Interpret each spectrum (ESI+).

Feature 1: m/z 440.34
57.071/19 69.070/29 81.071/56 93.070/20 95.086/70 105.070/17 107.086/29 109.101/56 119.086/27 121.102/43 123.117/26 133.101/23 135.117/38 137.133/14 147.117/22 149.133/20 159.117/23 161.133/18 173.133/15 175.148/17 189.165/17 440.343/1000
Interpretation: By mass alone: 173.133 C13H17+, 161.133 C12H17+, 159.117 C12H15+, 149.133 C11H17+, 147.117 C11H15+, 123.117 C9H15+, 119.086 C9H11+, 109.101 C8H13+, 107.086 C8H11+, 105.070 C8H9+, 95.086 C7H11+, 93.070 C7H9+, 69.070 C5H9+. RT 501 s.

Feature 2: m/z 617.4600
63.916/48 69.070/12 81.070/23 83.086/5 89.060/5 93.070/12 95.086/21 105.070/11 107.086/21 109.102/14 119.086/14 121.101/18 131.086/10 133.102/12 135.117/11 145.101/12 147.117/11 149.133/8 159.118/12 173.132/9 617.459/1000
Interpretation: By mass alone: 159.118 C12H15+, 149.133 C11H17+, 147.117 C11H15+, 145.101 C11H13+, 131.086 C10H11+, 119.086 C9H11+, 109.102 C8H13+, 107.086 C8H11+, 105.070 C8H9+, 95.086 C7H11+, 93.070 C7H9+, 89.060 C4H9O2+, 83.086 C6H11+, 81.070 C6H9+, 69.070 C5H9+. RT 506 s.

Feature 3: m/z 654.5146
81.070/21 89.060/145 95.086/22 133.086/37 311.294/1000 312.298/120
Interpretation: By mass alone: 89.060 C4H9O2+. RT 502 s.

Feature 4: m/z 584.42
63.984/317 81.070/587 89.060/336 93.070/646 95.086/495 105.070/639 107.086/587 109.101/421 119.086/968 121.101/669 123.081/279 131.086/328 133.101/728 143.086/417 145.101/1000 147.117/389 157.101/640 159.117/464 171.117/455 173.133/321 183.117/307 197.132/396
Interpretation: By mass alone: 173.133 C13H17+, 171.117 C13H15+, 159.117 C12H15+, 157.101 C12H13+, 147.117 C11H15+, 145.101 C11H13+, 143.086 C11H11+, 131.086 C10H11+, 123.081 C8H11O+, 119.086 C9H11+, 109.101 C8H13+, 107.086 C8H11+, 105.070 C8H9+, 95.086 C7H11+, 93.070 C7H9+, 89.060 C4H9O2+, 81.070 C6H9+. RT 504 s.

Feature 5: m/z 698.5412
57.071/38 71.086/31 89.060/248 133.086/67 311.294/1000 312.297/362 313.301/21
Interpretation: By mass alone: 89.060 C4H9O2+. RT 498 s.

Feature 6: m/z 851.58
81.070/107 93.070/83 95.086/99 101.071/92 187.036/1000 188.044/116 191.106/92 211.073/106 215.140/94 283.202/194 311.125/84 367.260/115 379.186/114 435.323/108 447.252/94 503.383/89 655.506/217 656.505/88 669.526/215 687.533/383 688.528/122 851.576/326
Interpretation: By mass alone: 101.071 C4H9N2O+, 95.086 C7H11+, 93.070 C7H9+, 81.070 C6H9+. RT 508 s.

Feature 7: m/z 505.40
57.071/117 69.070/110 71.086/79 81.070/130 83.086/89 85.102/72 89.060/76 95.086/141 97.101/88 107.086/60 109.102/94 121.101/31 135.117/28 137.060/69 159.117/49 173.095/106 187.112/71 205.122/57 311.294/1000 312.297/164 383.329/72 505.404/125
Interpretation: By mass alone: 109.102 C8H13+, 107.086 C8H11+, 97.101 C7H13+, 95.086 C7H11+, 89.060 C4H9O2+, 85.102 C6H13+, 83.086 C6H11+, 81.070 C6H9+, 71.086 C5H11+, 69.070 C5H9+. RT 508 s.

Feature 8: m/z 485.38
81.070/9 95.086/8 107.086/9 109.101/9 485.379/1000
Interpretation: Ion formula probably C32H51O3+. What was isolated is the M+2 isotope of that ion. RT 501 s.

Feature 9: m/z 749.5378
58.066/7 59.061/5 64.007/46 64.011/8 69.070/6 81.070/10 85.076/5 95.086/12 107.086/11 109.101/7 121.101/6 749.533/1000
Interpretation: By mass alone: 109.101 C8H13+, 107.086 C8H11+, 95.086 C7H11+, 85.076 C4H9N2+, 81.070 C6H9+, 69.070 C5H9+, 59.061 C2H7N2+. RT 507 s.

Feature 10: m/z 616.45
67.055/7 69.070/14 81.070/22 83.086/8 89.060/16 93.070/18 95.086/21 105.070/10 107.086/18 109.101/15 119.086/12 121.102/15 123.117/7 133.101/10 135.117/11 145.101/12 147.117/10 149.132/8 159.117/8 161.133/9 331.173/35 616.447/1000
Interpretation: By mass alone: 161.133 C12H17+, 159.117 C12H15+, 147.117 C11H15+, 145.101 C11H13+, 123.117 C9H15+, 119.086 C9H11+, 109.101 C8H13+, 107.086 C8H11+, 105.070 C8H9+, 95.086 C7H11+, 93.070 C7H9+, 89.060 C4H9O2+, 83.086 C6H11+, 81.070 C6H9+, 69.070 C5H9+, 67.055 C5H7+. RT 502 s.

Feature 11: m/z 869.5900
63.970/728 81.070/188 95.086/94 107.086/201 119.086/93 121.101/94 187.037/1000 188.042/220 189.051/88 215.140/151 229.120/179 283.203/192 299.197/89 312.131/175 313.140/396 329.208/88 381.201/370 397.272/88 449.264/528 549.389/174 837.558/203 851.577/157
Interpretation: By mass alone: 119.086 C9H11+, 107.086 C8H11+, 95.086 C7H11+, 81.070 C6H9+. RT 506 s.

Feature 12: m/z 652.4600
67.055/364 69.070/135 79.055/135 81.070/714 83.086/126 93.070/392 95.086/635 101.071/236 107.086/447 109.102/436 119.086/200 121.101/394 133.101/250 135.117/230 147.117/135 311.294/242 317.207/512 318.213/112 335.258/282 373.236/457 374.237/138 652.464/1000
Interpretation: By mass alone: 147.117 C11H15+, 119.086 C9H11+, 109.102 C8H13+, 107.086 C8H11+, 101.071 C4H9N2O+, 95.086 C7H11+, 93.070 C7H9+, 81.070 C6H9+, 79.055 C6H7+, 67.055 C5H7+. RT 502 s.

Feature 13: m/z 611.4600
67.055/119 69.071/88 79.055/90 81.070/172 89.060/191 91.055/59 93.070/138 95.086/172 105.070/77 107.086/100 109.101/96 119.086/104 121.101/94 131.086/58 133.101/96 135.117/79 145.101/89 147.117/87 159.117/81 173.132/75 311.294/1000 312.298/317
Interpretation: By mass alone: 173.132 C13H17+, 159.117 C12H15+, 147.117 C11H15+, 145.101 C11H13+, 131.086 C10H11+, 119.086 C9H11+, 109.101 C8H13+, 107.086 C8H11+, 105.070 C8H9+, 95.086 C7H11+, 93.070 C7H9+, 91.055 C7H7+, 89.060 C4H9O2+, 81.070 C6H9+, 79.055 C6H7+. RT 501 s.

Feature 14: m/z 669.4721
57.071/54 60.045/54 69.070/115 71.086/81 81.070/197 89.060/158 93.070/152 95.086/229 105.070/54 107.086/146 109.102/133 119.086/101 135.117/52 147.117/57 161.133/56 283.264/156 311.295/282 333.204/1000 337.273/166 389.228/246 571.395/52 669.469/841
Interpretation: By mass alone: 161.133 C12H17+, 147.117 C11H15+, 119.086 C9H11+, 109.102 C8H13+, 107.086 C8H11+, 105.070 C8H9+, 95.086 C7H11+, 93.070 C7H9+, 89.060 C4H9O2+, 81.070 C6H9+. RT 502 s.

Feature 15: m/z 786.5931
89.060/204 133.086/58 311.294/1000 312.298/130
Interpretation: By mass alone: 89.060 C4H9O2+. RT 497 s.

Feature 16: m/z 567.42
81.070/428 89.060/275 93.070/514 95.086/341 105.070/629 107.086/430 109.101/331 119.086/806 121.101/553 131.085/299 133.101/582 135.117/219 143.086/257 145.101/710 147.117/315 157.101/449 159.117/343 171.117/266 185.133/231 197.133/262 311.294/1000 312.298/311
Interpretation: By mass alone: 171.117 C13H15+, 159.117 C12H15+, 157.101 C12H13+, 147.117 C11H15+, 145.101 C11H13+, 143.086 C11H11+, 131.085 C10H11+, 119.086 C9H11+, 109.101 C8H13+, 107.086 C8H11+, 105.070 C8H9+, 95.086 C7H11+, 93.070 C7H9+, 89.060 C4H9O2+, 81.070 C6H9+. RT 504 s.

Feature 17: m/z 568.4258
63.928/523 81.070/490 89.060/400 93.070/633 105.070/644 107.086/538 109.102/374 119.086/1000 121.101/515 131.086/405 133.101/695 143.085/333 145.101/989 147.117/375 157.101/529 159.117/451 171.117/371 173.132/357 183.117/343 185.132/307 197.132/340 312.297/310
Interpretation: By mass alone: 171.117 C13H15+, 159.117 C12H15+, 157.101 C12H13+, 147.117 C11H15+, 145.101 C11H13+, 143.085 C11H11+, 131.086 C10H11+, 119.086 C9H11+, 109.102 C8H13+, 107.086 C8H11+, 105.070 C8H9+, 93.070 C7H9+, 89.060 C4H9O2+, 81.070 C6H9+. RT 504 s.

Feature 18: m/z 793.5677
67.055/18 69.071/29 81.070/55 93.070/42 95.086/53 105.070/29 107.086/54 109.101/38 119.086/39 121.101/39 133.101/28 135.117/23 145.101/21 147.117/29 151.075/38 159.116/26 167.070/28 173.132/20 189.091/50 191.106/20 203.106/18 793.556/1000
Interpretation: By mass alone: 147.117 C11H15+, 119.086 C9H11+, 109.101 C8H13+, 107.086 C8H11+, 105.070 C8H9+, 95.086 C7H11+, 93.070 C7H9+, 81.070 C6H9+, 67.055 C5H7+. RT 506 s.

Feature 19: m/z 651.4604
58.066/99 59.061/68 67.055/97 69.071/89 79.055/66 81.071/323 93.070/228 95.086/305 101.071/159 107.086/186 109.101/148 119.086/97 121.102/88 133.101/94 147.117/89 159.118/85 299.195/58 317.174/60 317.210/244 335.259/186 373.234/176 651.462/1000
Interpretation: By mass alone: 147.117 C11H15+, 119.086 C9H11+, 109.101 C8H13+, 107.086 C8H11+, 101.071 C4H9N2O+, 93.070 C7H9+, 79.055 C6H7+, 59.061 C2H7N2+. RT 501 s.

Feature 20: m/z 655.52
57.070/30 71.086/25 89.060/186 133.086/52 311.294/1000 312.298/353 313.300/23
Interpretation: Tentatively CCCCCCCCCCCCCCCCCC(=O)OCCOCCOCCOCCOCCOCCOCCOCCO or a related isomer (C34H68O10, [M+NH4]+). What was isolated is the M+1 isotope of that ion. RT 499 s.

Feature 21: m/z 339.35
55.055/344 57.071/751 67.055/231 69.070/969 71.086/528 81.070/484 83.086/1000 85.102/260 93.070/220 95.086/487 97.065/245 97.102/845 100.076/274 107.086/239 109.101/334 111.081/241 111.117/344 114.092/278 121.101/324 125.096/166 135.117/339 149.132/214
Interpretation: By mass alone: 125.096 C8H13O+, 114.092 C6H12NO+, 111.117 C8H15+, 111.081 C7H11O+, 109.101 C8H13+, 107.086 C8H11+, 100.076 C5H10NO+, 97.102 C7H13+, 97.065 C6H9O+, 95.086 C7H11+, 93.070 C7H9+, 85.102 C6H13+, 83.086 C6H11+, 81.070 C6H9+, 71.086 C5H11+, 69.070 C5H9+, 67.055 C5H7+. RT 504 s.

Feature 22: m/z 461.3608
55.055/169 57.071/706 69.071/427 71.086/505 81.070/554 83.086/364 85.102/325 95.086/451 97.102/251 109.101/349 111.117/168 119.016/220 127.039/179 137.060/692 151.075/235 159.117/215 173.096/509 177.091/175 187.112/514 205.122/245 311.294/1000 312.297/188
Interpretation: By mass alone: 159.117 C12H15+, 127.039 C6H7O3+, 111.117 C8H15+, 109.101 C8H13+, 97.102 C7H13+, 95.086 C7H11+, 85.102 C6H13+, 83.086 C6H11+, 81.070 C6H9+. RT 507 s.

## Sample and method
Species: Euphorbiaceae
MS platform: Q-Exactive Plus
Preparation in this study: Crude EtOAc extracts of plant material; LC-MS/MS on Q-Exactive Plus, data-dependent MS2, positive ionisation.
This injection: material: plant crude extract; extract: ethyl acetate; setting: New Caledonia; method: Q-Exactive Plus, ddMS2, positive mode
Dataset: New Caledonian Euphorbiaceae part2
Repository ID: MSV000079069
